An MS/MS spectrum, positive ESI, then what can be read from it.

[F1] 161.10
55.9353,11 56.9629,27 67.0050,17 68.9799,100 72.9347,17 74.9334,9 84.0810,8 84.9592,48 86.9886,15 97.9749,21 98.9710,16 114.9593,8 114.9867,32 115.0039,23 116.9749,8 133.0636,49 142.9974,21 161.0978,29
Reads as inorganic or metal-containing ion. A better scan would help confirm this. Estimated probability 0.78. RT = 0.9 min

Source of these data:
Sample origin: Mus musculus
Acquired on: ABI Sciex 5600 TripleTOF
Study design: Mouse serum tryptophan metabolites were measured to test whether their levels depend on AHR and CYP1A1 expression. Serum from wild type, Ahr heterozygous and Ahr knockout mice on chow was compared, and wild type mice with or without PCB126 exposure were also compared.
Genotype: wild type
Material: serum
Treatment: none (chow diet)
Sample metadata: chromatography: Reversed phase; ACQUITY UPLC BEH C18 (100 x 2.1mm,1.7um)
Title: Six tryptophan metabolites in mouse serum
